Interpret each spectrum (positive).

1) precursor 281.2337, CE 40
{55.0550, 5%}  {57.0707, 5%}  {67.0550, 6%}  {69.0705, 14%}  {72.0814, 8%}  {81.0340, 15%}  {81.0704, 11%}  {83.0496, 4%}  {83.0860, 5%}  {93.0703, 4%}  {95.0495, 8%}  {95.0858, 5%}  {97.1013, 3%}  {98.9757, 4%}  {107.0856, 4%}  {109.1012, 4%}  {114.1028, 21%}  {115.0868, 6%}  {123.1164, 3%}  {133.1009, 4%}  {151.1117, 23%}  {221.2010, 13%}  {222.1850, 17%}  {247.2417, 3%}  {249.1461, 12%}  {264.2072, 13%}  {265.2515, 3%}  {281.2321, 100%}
Precursor loses NH3 to 264.2072. Ranked ion formulas (unconfirmed): C15H29N4O+ 0.95. The first would be C15H28N4O as [M+H]+. Assuming C15H29N4O+: fragments: 264.2072 C15H26N3O+, 222.1850 C14H24NO+, 221.2010 C14H25N2+, 151.1117 C10H15O+, 133.1009 C10H13+, 123.1164 C9H15+, 115.0868 C5H11N2O+, 114.1028 C5H12N3+, 109.1012 C8H13+, 107.0856 C8H11+, 97.1013 C7H13+, 95.0858 C7H11+, 95.0495 C6H7O+, 93.0703 C7H9+, 83.0860 C6H11+, 83.0496 C5H7O+, 81.0704 C6H9+, 81.0340 C5H5O+, 72.0814 C4H10N+, 69.0705 C5H9+, 67.0550 C5H7+, 57.0707 C4H9+, 55.0550 C4H7+. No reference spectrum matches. The spectrum may be mixed. Observed at 6.1 min.

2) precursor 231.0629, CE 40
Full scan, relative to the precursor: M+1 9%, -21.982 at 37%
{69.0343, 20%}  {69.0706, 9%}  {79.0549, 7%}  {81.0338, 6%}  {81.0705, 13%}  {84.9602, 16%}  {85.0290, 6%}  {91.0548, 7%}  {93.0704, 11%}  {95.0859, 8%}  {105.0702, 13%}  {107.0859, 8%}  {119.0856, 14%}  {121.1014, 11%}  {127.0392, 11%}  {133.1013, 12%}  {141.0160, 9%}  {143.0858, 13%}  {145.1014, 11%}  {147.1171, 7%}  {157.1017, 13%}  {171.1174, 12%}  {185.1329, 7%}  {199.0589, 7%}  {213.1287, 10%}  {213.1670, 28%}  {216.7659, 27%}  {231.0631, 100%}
Ion formula C11H12NaO4+; adduct and structure open. This ion alone may not settle the call. Observed at 6.1 min.

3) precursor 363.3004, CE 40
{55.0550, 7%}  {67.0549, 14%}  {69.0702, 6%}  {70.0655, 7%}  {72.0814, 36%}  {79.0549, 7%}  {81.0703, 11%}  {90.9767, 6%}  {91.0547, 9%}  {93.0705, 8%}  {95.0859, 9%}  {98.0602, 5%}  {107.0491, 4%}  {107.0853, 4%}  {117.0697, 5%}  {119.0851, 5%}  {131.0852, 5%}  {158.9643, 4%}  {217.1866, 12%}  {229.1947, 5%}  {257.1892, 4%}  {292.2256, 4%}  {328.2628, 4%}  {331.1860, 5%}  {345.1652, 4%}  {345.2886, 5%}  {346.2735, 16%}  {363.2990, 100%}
Tentative composition C22H39N2O2+. Confidence 0.76. The spectrum may be mixed. Observed at 6.1 min.
Assigned peaks: 363.2990 C22H39N2O2+ (precursor) | 346.2735 C22H36NO2+ (NH3 lost) | 328.2628 C22H34NO+ (H2O + NH3 lost) | 229.1947 C17H25+ | 131.0852 C10H11+ | 119.0851 C9H11+ | 117.0697 C9H9+ | 107.0853 C8H11+ | 107.0491 C7H7O+ | 98.0602 C5H8NO+ | 95.0859 C7H11+ | 93.0705 C7H9+ | 91.0547 C7H7+ | 81.0703 C6H9+ | 79.0549 C6H7+ | 72.0814 C4H10N+ | 70.0655 C4H8N+ | 69.0702 C5H9+ | 67.0549 C5H7+ | 55.0550 C4H7+

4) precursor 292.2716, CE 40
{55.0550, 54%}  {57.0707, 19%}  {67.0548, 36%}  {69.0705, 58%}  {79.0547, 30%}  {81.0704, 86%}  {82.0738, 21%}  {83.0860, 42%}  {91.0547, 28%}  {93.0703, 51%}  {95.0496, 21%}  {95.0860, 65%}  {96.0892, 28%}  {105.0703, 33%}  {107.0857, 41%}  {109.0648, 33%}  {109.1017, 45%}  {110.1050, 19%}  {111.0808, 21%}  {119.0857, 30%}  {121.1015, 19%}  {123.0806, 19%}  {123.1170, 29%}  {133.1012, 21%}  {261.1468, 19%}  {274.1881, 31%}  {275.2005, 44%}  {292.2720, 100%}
Low-mass fragments fit 91.0547 C7H7+, 83.0860 C6H11+, 81.0704 C6H9+, 79.0547 C6H7+, 69.0705 C5H9+, 67.0548 C5H7+, 57.0707 C4H9+, 55.0550 C4H7+. Commonly read as 91.0547 (benzyl or tropylium), though other structures fit. Formula: undetermined. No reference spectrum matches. The spectrum may be mixed. Observed at 6.1 min.

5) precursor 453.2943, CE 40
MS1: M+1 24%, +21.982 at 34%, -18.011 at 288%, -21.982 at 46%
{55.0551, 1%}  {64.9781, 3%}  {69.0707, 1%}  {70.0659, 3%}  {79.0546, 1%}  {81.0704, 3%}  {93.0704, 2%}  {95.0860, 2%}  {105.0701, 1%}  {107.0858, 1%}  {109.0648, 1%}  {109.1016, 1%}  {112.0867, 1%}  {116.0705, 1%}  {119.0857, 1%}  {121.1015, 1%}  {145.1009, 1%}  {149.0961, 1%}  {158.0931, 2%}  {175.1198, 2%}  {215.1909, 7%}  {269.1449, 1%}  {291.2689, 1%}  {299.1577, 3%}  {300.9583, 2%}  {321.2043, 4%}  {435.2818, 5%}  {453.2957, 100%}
Low-mass fragments fit 145.1009 C11H13+, 121.1015 C9H13+, 119.0857 C9H11+, 116.0705 C5H10NO2+, 112.0867 C5H10N3+, 109.1016 C8H13+, 107.0858 C8H11+, 105.0701 C8H9+, 95.0860 C7H11+, 93.0704 C7H9+, 81.0704 C6H9+, 79.0546 C6H7+, 70.0659 C4H8N+, 69.0707 C5H9+, 55.0551 C4H7+. Commonly read as 70.0659 (proline immonium), though other structures fit. Formula: undetermined. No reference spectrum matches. Observed at 6.1 min.

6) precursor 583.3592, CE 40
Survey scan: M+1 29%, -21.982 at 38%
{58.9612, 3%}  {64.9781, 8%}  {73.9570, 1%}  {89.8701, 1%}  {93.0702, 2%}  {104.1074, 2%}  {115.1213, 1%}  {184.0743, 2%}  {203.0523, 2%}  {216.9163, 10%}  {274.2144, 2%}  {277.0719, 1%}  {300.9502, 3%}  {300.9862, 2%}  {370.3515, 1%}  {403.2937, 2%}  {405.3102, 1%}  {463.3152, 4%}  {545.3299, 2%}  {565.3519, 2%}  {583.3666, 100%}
Precursor loses H2O to 565.3519. Low-mass fragments fit 104.1074 C5H14NO+, 93.0702 C7H9+. Commonly read as 104.1074 (choline), though other structures fit. Formula: undetermined. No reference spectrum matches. Observed at 6.1 min.

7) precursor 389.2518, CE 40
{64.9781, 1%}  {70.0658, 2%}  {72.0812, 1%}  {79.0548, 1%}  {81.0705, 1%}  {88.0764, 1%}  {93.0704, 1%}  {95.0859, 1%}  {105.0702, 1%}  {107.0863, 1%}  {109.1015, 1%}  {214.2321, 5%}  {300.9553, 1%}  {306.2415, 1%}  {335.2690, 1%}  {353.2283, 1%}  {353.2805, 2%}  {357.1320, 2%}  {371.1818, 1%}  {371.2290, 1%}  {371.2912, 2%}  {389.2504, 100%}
Low-mass fragments fit 109.1015 C8H13+, 107.0863 C8H11+, 105.0702 C8H9+, 95.0859 C7H11+, 93.0704 C7H9+, 88.0764 C4H10NO+, 81.0705 C6H9+, 79.0548 C6H7+, 72.0812 C4H10N+, 70.0658 C4H8N+. Commonly read as 70.0658 (proline immonium), though other structures fit. Formula: undetermined. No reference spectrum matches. The spectrum may be mixed. Observed at 6.1 min.

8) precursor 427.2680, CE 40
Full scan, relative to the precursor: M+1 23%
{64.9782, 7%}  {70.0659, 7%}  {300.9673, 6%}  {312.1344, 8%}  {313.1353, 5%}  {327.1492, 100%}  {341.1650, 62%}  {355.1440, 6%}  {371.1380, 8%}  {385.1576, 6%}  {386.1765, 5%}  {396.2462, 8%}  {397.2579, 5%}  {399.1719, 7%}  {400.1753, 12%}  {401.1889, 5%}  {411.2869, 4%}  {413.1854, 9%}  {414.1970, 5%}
Tentative composition C21H40NaO7+. This scan alone may not settle the call. Some main peaks are unassigned, so the spectrum may be mixed. Observed at 6.1 min.

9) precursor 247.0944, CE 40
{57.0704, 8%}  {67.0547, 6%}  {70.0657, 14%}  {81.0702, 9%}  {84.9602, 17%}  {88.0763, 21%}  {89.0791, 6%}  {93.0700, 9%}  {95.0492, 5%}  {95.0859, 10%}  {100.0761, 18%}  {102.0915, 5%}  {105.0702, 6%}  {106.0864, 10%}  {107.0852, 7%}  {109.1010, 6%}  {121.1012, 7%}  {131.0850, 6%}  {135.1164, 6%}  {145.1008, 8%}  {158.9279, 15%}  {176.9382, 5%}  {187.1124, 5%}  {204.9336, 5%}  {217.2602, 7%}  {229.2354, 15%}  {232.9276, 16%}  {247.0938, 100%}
Low-mass fragments fit 145.1008 C11H13+, 135.1164 C10H15+, 121.1012 C9H13+, 109.1010 C8H13+, 107.0852 C8H11+, 106.0864 C4H12NO2+, 105.0702 C8H9+, 102.0915 C5H12NO+, 100.0761 C5H10NO+, 95.0859 C7H11+, 95.0492 C6H7O+, 93.0700 C7H9+, 88.0763 C4H10NO+, 81.0702 C6H9+, 70.0657 C4H8N+, 67.0547 C5H7+, 57.0704 C4H9+. Commonly read as 70.0657 (proline immonium), though other structures fit. Formula: undetermined. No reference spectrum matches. The spectrum may be mixed. Observed at 6.1 min.

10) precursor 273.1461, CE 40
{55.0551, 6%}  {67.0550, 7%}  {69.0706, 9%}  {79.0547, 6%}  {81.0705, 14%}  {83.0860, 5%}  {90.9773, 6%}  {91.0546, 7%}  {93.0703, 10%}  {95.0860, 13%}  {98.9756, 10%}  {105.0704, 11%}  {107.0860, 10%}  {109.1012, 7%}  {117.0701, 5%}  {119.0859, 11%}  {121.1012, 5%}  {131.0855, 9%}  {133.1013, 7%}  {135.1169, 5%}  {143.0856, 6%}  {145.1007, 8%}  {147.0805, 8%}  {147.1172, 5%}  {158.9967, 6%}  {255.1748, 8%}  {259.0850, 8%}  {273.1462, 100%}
C15H22NaO3+; most likely C15H22O3 as [M+Na]+. No structure assigned. Confidence 0.90. The spectrum may be mixed. Observed at 6.2 min.
Assigned peaks: 273.1462 C15H22NaO3+ (precursor) | 147.1172 C11H15+ | 147.0805 C10H11O+ | 145.1007 C11H13+ | 143.0856 C11H11+ | 135.1169 C10H15+ | 133.1013 C10H13+ | 131.0855 C10H11+ | 121.1012 C9H13+ | 119.0859 C9H11+ | 117.0701 C9H9+ | 109.1012 C8H13+ | 107.0860 C8H11+ | 105.0704 C8H9+ | 95.0860 C7H11+ | 93.0703 C7H9+ | 91.0546 C7H7+ | 83.0860 C6H11+ | 81.0705 C6H9+ | 79.0547 C6H7+ | 69.0706 C5H9+ | 67.0550 C5H7+ | 55.0551 C4H7+

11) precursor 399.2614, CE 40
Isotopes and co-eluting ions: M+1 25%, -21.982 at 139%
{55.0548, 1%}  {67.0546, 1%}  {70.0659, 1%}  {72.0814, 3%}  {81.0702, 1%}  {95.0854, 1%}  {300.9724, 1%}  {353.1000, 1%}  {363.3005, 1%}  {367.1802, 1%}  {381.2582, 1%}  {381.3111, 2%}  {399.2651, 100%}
Ion formula C22H36N2NaO3+; adduct and structure open. This ion alone may not settle the call. Observed at 6.2 min.

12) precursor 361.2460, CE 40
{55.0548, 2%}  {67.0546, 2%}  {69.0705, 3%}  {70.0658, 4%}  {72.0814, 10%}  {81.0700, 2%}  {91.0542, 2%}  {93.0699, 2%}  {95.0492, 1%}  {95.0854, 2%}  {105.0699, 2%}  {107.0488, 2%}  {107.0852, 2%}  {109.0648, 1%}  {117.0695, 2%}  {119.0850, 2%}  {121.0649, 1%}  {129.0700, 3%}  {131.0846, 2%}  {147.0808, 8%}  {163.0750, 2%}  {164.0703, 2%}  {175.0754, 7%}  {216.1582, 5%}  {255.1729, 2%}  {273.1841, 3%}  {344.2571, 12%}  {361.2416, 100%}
Low-mass fragments fit 129.0700 C10H9+, 117.0695 C9H9+, 107.0852 C8H11+, 105.0699 C8H9+, 95.0854 C7H11+, 95.0492 C6H7O+, 93.0699 C7H9+, 91.0542 C7H7+, 81.0700 C6H9+, 72.0814 C4H10N+, 70.0658 C4H8N+, 69.0705 C5H9+, 67.0546 C5H7+, 55.0548 C4H7+. Commonly read as 91.0542 (benzyl or tropylium), 70.0658 (proline immonium), though other structures fit. Formula: undetermined. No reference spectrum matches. The spectrum may be mixed. Observed at 6.2 min.

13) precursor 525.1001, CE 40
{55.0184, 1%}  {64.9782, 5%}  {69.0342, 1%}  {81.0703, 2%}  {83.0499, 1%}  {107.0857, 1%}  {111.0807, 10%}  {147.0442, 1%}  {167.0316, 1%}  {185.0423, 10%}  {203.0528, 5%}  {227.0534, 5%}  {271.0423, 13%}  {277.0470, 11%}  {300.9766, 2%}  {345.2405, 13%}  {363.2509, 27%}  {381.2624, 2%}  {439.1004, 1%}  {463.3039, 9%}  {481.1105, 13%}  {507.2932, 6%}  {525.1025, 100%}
C24H22NaO12+; most likely C24H22O12 as [M+Na]+. No structure assigned. Confidence 0.96. The spectrum may be mixed. Observed at 6.2 min.
Assigned peaks: 525.1025 C24H22NaO12+ (precursor) | 481.1105 C23H22NaO10+ (CO2 lost) | 439.1004 C21H20NaO9+ (C3H2O3 lost) | 277.0470 C15H10NaO4+ | 271.0423 C9H12NaO8+ | 227.0534 C8H12NaO6+ | 203.0528 C6H12NaO6+ | 185.0423 C6H10NaO5+ | 167.0316 C6H8NaO4+ | 147.0442 C9H7O2+ | 111.0807 C7H11O+ | 107.0857 C8H11+ | 83.0499 C5H7O+ | 81.0703 C6H9+ | 69.0342 C4H5O+ | 55.0184 C3H3O+

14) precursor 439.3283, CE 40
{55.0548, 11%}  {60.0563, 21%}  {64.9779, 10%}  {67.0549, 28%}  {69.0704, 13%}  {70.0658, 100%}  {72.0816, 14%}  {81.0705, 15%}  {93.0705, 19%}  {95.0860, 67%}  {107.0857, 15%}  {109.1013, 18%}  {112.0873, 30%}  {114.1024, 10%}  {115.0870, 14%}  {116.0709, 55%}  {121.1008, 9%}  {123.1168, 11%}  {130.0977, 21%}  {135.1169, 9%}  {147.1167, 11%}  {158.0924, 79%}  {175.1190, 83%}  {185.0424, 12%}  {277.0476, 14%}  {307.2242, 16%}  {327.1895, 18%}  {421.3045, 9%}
Low-mass fragments fit 158.0924 C6H12N3O2+, 147.1167 C11H15+, 135.1169 C10H15+, 130.0977 C5H12N3O+, 123.1168 C9H15+, 121.1008 C9H13+, 116.0709 C5H10NO2+, 115.0870 C5H11N2O+, 114.1024 C5H12N3+, 112.0873 C5H10N3+, 109.1013 C8H13+, 107.0857 C8H11+, 95.0860 C7H11+, 93.0705 C7H9+, 81.0705 C6H9+, 72.0816 C4H10N+, 70.0658 C4H8N+, 69.0704 C5H9+, 67.0549 C5H7+, 55.0548 C4H7+. Commonly read as 70.0658 (proline immonium), though other structures fit. Ranked ion formulas (unconfirmed): C23H43N4O4+ 0.39. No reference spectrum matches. The spectrum may be mixed. Observed at 6.2 min.

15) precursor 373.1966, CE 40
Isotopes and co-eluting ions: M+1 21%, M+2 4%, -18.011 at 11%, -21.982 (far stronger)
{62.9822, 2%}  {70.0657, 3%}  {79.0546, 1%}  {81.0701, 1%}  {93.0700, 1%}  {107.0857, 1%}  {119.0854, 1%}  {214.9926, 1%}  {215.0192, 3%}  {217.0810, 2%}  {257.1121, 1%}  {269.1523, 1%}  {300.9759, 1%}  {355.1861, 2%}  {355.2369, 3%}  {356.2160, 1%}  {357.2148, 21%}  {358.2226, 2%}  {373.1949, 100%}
Low-mass fragments fit 93.0700 C7H9+, 70.0657 C4H8N+. Formula: undetermined. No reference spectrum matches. Observed at 6.2 min.

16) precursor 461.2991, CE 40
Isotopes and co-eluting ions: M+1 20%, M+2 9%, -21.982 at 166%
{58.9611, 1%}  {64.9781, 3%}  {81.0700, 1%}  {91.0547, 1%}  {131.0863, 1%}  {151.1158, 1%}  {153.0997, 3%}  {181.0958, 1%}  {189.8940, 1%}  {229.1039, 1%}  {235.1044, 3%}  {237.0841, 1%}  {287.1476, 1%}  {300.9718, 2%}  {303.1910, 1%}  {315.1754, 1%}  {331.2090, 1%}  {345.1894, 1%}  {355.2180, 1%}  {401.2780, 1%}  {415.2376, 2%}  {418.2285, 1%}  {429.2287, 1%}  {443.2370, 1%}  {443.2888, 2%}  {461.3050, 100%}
Precursor loses H2O to 443.2888, C2H4O2 to 401.2780. Low-mass fragments fit 131.0863 C10H11+, 91.0547 C7H7+, 81.0700 C6H9+. Formula: undetermined. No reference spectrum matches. Observed at 6.2 min.

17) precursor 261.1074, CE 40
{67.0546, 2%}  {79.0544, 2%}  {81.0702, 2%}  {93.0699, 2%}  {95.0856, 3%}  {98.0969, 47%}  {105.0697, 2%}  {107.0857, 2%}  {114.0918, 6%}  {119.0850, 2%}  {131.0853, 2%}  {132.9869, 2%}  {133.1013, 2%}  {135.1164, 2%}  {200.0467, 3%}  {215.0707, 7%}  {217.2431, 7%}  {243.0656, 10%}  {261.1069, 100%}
Low-mass fragments fit 114.0918 C6H12NO+, 105.0697 C8H9+, 98.0969 C6H12N+, 95.0856 C7H11+. Formula: undetermined. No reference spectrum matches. The spectrum may be mixed. Observed at 6.2 min.

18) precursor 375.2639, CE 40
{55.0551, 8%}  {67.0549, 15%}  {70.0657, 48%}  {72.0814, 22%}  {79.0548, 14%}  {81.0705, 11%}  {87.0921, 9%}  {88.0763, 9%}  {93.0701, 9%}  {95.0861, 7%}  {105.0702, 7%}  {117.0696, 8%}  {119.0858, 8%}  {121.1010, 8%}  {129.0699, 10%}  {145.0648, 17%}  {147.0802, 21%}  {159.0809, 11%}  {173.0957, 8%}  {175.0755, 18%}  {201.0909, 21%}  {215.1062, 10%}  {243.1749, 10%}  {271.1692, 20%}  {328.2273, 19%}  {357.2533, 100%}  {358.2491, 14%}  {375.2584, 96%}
Precursor loses H2O to 357.2533. Ranked ion formulas (unconfirmed): C22H35N2O3+ 0.97. The first would be C22H34N2O3 as [M+H]+. Assuming C22H35N2O3+: assigned ions: 357.2533 C22H33N2O2+, 328.2273 C21H30NO2+, 271.1692 C18H23O2+, 243.1749 C17H23O+, 215.1062 C14H15O2+, 201.0909 C13H13O2+, 175.0755 C11H11O2+, 173.0957 C12H13O+, 159.0809 C11H11O+, 147.0802 C10H11O+, 145.0648 C10H9O+, 129.0699 C10H9+, 121.1010 C9H13+, 119.0858 C9H11+, 117.0696 C9H9+, 105.0702 C8H9+, 95.0861 C7H11+, 93.0701 C7H9+, 88.0763 C4H10NO+, 87.0921 C4H11N2+, 81.0705 C6H9+, 79.0548 C6H7+, 72.0814 C4H10N+, 70.0657 C4H8N+, 67.0549 C5H7+, 55.0551 C4H7+. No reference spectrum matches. The spectrum may be mixed. Observed at 6.2 min.

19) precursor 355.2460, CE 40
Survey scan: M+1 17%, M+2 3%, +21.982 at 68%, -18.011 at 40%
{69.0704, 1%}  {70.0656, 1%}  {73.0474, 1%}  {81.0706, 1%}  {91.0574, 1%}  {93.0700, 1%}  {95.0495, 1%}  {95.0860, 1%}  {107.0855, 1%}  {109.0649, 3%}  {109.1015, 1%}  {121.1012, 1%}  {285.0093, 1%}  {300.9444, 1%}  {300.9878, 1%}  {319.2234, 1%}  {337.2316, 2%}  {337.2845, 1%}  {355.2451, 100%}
Low-mass fragments fit 121.1012 C9H13+, 109.1015 C8H13+, 109.0649 C7H9O+, 107.0855 C8H11+, 95.0860 C7H11+, 95.0495 C6H7O+, 93.0700 C7H9+, 81.0706 C6H9+, 70.0656 C4H8N+, 69.0704 C5H9+. Commonly read as 70.0656 (proline immonium), though other structures fit. Formula: undetermined. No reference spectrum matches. Observed at 6.3 min.

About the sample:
Organism or sample type: Triticum aestivum
Mass spectrometer: Thermo Q Exactive HF-X Orbitrap
Sample metadata: method: positive polarity, C18; material: grain; strain: Zhoumai 22; extract: 80% methanol; chromatography: Reversed phase; Thermo Hypersil GOLD C18 (100 x 2.1mm, 1.9um); cultivar: ZM22
Data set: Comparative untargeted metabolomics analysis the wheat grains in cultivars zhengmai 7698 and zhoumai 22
